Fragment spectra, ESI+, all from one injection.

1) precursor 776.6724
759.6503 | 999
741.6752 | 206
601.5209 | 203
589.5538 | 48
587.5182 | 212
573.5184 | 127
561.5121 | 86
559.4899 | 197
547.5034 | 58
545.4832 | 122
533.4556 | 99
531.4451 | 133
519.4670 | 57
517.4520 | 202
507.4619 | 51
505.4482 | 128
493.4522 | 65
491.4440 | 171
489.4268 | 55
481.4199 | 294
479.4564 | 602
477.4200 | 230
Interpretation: Main product ions: 759.6503 C48H87O6+, 589.5538 C39H73O3+, 559.4899 C33H67O6+, 533.4556 C34H61O4+, 491.4440 C32H59O3+. Tentative composition C48H90NO6+. Elutes at 25.9 min.

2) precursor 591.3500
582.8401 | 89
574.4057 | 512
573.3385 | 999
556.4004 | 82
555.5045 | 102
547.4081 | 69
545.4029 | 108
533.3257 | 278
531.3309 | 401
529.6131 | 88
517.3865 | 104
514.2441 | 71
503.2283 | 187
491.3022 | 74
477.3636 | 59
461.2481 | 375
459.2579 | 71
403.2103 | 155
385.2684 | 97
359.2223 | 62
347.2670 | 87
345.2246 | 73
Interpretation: Precursor loses H2O to 573.3385, C2H4O2 to 531.3309. Elutes at 10.5 min.

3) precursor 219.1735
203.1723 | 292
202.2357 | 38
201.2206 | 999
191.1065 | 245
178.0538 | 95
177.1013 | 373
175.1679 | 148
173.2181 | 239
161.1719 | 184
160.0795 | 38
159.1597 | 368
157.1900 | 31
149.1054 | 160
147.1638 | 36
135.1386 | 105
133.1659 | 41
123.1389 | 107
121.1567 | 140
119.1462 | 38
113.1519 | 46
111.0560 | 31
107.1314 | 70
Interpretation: Tentative composition C15H23O+. A better scan would help confirm this. Elutes at 8.4 min.

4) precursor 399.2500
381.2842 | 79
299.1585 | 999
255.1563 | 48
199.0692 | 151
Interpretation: Composition C18H40O7P+; not identified further. A better scan would help confirm this. Much of the strong signal is not assigned to this ion. Elutes at 13.6 min.

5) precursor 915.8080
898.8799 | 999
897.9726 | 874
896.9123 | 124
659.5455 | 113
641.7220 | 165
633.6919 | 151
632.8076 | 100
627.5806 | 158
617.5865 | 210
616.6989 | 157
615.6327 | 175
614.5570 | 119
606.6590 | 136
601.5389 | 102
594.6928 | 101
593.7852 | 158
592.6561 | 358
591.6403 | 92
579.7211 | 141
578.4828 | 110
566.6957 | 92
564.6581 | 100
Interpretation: Tentative composition C57H107N2O6+. Another ion of the same compound would help confirm this. Elutes at 27.8 min.

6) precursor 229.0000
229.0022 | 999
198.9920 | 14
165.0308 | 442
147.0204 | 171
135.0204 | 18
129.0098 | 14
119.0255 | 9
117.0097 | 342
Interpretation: Likely calcium adduct ion: CaC5H7N3O5+. (p = 0.56). Elutes at 2.5 min.

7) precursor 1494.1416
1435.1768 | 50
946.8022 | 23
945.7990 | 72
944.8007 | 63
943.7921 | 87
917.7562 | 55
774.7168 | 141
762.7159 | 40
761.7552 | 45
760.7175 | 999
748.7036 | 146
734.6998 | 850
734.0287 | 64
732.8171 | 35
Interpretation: Tentative composition C80H164N2NaO16P2+. Another ion of the same compound would help confirm this. Much of the strong signal is not assigned to this ion. Elutes at 20.4 min.

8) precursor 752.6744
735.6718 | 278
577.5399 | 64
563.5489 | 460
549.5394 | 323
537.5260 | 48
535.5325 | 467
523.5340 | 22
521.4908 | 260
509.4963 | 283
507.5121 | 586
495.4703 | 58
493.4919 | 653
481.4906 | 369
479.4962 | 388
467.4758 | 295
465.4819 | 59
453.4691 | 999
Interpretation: Composition C46H90NO6+; not identified further. A better scan would help confirm this. Elutes at 26.3 min.

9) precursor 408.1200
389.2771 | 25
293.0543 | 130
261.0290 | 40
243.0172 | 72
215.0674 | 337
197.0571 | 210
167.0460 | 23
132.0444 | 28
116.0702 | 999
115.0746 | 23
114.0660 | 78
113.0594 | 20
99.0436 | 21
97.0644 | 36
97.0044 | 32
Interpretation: Small ions: 116.0702 C5H10NO2+, 114.0660 C4H8N3O+. Elutes at 2.5 min.

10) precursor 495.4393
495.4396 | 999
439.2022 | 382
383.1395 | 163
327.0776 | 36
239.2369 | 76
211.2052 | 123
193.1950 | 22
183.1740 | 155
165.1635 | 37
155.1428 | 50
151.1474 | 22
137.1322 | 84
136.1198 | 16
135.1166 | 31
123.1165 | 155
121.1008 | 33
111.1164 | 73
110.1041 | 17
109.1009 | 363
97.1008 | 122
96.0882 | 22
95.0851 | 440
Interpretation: Tentative composition C31H59O4+. Elutes at 25.3 min.

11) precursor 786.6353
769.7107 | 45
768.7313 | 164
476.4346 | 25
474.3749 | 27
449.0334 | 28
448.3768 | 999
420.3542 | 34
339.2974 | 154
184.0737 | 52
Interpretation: Peaks explained: 448.3768 C28H50NO3+, 184.0737 C5H15NO4P+. Tentative composition C45H89NO7P+. Elutes at 24.9 min.

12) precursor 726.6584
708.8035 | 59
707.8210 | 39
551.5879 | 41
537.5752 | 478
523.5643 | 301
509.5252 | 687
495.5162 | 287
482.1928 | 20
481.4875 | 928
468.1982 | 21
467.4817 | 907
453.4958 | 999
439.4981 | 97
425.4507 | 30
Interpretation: Composition C44H88NO6+; not identified further. A better scan would help confirm this. Elutes at 26.3 min.

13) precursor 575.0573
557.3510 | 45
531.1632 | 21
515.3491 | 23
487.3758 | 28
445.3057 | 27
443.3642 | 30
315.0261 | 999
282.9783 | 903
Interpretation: Formula candidates: C26H20ClO13+ (score 0.09, explains 43%). Elutes at 2.6 min.

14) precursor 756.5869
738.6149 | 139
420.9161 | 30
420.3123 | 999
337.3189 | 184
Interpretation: Composition C43H83NO7P+; not identified further. A better scan would help confirm this. Elutes at 23.3 min.

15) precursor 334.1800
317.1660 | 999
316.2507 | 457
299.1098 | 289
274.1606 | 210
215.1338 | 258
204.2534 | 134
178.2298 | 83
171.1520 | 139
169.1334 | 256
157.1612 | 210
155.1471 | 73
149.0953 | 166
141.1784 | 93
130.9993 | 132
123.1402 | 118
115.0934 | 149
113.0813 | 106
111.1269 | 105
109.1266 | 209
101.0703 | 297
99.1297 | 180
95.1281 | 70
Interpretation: Precursor loses C2H4O2 to 274.1606. Small ions: 169.1334 C9H17N2O+, 113.0813 C4H9N4+, 101.0703 C4H9N2O+. Elutes at 16.8 min.

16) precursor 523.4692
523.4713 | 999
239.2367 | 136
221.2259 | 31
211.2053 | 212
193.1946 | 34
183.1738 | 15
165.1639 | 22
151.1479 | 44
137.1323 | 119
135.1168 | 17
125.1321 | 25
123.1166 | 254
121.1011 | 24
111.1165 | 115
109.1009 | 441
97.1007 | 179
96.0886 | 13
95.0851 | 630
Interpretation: Fragment formulas: 109.1009 C8H13+, 95.0851 C7H11+. Tentative composition C33H63O4+. Elutes at 27.3 min.

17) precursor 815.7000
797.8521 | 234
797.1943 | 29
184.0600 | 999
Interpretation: Tentative composition C47H96N2O6P+. A better scan would help confirm this. Elutes at 24.7 min.

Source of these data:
Organism or sample type: Homo sapiens
Acquired on: LTQ Velos ETD
Study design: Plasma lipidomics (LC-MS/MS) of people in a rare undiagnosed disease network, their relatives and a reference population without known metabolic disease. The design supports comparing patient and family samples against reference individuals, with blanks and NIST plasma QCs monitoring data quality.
Material: blood plasma
Clinical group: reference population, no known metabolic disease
Method: LC-MS/MS lipidomics positive mode
Title: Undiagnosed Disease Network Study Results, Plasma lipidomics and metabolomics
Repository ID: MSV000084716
